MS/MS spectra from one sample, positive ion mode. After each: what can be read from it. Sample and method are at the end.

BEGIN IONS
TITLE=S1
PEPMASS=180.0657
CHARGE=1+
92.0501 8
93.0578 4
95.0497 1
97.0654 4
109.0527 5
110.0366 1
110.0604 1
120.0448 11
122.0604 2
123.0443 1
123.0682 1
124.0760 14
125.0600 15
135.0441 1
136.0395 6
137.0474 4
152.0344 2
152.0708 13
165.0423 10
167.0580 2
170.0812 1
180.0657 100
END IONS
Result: Fragments with one fitting formula: 152.0708 C8H10NO2+, 125.0600 C7H9O2+, 124.0760 C7H10NO+, 122.0604 C7H8NO+, 110.0604 C6H8NO+, 97.0654 C6H9O+, 95.0497 C6H7O+, 92.0501 C6H6N+. Observed at 35.6 min.

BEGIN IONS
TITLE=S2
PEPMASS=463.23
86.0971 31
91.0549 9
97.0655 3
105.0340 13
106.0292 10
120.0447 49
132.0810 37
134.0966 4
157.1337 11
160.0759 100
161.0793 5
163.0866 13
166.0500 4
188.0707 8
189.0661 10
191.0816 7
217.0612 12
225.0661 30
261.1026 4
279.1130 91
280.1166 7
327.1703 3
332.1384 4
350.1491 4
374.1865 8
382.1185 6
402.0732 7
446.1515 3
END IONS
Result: Fragments with one fitting formula: 163.0866 C9H11N2O+, 157.1337 C8H17N2O+, 132.0810 C9H10N+, 91.0549 C7H7+, 86.0971 C5H12N+. Possible markers: 86.0971 (leucine or isoleucine immonium). Observed at 35.6 min.

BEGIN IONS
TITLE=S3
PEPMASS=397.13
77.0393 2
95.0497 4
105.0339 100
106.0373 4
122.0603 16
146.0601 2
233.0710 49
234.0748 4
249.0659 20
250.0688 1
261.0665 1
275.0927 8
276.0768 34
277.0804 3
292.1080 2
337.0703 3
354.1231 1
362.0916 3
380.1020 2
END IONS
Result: Fragments with one fitting formula: 122.0603 C7H8NO+. Observed at 35.6 min.

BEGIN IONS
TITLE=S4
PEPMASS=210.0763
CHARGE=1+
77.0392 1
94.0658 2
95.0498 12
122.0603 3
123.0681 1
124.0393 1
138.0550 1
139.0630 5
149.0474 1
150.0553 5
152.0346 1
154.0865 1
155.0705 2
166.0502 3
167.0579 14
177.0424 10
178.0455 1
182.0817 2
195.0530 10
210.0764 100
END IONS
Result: Fragments with one fitting formula: 155.0705 C8H11O3+, 154.0865 C8H12NO2+, 138.0550 C7H8NO2+, 122.0603 C7H8NO+, 95.0498 C6H7O+, 94.0658 C6H8N+. Observed at 35.7 min.

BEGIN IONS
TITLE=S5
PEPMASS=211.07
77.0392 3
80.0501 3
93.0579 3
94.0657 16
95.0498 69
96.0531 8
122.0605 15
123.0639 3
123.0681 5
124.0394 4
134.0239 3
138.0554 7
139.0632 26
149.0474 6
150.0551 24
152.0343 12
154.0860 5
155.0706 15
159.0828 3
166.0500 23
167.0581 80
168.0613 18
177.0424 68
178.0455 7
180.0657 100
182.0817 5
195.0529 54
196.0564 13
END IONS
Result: Fragments with one fitting formula: 155.0706 C8H11O3+, 152.0343 C7H6NO3+, 138.0554 C7H8NO2+, 122.0605 C7H8NO+, 95.0498 C6H7O+, 94.0657 C6H8N+. Observed at 35.7 min.

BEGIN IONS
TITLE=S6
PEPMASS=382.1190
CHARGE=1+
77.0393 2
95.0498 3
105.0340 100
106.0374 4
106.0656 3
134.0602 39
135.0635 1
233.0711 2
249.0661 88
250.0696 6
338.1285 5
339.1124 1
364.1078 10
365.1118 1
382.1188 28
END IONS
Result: Unassigned. Observed at 35.8 min.

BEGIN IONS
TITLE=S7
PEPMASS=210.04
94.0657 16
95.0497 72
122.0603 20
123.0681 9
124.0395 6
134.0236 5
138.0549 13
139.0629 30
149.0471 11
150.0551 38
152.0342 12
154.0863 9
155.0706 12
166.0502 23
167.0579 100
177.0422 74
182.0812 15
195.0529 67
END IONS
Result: Fragments with one fitting formula: 152.0342 C7H6NO3+, 138.0549 C7H8NO2+, 134.0236 C7H4NO2+, 124.0395 C6H6NO2+, 122.0603 C7H8NO+, 95.0497 C6H7O+. Observed at 35.8 min.

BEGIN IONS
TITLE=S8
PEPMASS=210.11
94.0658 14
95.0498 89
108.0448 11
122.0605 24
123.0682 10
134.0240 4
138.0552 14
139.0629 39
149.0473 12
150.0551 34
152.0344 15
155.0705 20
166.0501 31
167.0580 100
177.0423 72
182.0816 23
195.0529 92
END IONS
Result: Fragments with one fitting formula: 138.0552 C7H8NO2+. Observed at 35.9 min.

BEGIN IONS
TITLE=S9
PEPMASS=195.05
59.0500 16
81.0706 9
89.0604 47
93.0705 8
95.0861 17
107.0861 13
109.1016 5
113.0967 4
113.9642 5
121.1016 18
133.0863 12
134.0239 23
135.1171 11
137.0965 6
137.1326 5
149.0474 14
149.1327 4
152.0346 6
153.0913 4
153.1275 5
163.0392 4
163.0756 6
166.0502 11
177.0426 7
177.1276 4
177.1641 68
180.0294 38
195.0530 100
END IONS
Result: Fragments with one fitting formula: 93.0705 C7H9+. Observed at 35.9 min.

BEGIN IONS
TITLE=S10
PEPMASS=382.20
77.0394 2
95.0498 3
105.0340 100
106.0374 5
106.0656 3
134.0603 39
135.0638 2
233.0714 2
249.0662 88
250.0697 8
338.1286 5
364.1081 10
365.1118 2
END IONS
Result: No annotation. Observed at 36.0 min.

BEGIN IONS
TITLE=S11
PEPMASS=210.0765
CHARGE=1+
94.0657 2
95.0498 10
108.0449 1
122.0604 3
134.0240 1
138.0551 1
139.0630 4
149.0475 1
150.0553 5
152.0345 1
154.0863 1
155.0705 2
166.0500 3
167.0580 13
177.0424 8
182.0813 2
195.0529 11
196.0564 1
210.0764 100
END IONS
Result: Fragments with one fitting formula: 155.0705 C8H11O3+, 154.0863 C8H12NO2+, 138.0551 C7H8NO2+, 122.0604 C7H8NO+, 95.0498 C6H7O+, 94.0657 C6H8N+. Observed at 36.0 min.

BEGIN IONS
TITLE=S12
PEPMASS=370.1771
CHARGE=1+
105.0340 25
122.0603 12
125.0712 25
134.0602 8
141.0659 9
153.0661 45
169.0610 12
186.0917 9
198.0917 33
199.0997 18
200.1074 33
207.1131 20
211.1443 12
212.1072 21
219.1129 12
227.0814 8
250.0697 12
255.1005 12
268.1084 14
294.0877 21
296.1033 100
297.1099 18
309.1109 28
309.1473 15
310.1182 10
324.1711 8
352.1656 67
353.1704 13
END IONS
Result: Likely calcium adduct ion: CaC14H31N2O5Na+. (p = 0.57). Observed at 36.0 min.

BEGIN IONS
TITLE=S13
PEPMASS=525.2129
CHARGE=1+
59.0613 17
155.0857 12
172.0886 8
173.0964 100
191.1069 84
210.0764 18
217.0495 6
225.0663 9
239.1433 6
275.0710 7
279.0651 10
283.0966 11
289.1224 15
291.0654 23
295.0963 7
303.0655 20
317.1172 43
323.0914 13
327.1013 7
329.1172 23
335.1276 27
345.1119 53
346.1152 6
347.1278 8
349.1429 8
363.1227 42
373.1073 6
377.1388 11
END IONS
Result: Fragments with one fitting formula: 155.0857 C12H11+. Observed at 36.1 min.

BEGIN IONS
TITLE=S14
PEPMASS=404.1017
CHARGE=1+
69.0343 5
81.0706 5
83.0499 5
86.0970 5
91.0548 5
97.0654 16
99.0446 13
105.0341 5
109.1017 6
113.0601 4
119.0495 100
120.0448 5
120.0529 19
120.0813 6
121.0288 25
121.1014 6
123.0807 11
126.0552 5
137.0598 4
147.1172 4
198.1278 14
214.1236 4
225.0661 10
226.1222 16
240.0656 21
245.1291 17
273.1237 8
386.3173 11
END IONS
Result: Fragments with one fitting formula: 123.0807 C8H11O+, 121.1014 C9H13+, 120.0813 C8H10N+, 109.1017 C8H13+, 99.0446 C5H7O2+, 97.0654 C6H9O+, 86.0970 C5H12N+. Observed at 36.1 min.

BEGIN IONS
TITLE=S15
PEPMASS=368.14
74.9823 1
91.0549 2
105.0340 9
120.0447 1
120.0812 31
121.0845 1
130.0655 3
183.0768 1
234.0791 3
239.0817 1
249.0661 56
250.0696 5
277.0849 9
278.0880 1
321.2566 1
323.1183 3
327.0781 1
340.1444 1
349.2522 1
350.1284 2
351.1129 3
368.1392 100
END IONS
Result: Fragments with one fitting formula: 130.0655 C9H8N+, 120.0812 C8H10N+. Possible markers: 120.0812 (phenylalanine immonium). Observed at 36.1 min.

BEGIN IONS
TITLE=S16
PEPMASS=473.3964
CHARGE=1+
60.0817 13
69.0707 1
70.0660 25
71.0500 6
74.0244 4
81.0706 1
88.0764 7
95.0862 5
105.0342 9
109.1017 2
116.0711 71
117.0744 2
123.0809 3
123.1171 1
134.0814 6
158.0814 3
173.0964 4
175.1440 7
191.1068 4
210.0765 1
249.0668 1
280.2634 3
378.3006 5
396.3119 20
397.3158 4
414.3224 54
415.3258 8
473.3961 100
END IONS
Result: Fragments with one fitting formula: 134.0814 C5H12NO3+, 116.0711 C5H10NO2+, 95.0862 C7H11+. Observed at 36.1 min.

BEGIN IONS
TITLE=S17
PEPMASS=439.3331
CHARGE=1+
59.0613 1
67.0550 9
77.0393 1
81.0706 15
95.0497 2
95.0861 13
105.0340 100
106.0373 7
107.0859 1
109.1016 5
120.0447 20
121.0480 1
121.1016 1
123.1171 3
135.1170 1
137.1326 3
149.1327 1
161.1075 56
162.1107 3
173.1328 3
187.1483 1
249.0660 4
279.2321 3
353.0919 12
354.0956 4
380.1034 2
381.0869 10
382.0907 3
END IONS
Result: Fragments with one fitting formula: 161.1075 C10H13N2+, 95.0861 C7H11+. Observed at 36.1 min.

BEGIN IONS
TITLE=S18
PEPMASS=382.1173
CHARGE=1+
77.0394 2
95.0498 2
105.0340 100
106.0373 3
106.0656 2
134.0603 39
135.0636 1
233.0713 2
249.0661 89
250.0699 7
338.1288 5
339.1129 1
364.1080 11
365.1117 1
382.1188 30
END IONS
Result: Not annotated. Observed at 36.2 min.

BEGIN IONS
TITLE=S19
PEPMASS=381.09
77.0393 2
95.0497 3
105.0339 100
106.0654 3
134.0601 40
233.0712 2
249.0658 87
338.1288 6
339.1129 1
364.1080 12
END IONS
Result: No annotation. Observed at 36.2 min.

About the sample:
Organism or sample type: Aspergillus terreus
MS platform: Q Exactive
Dataset: FAC-MS A terreus
Repository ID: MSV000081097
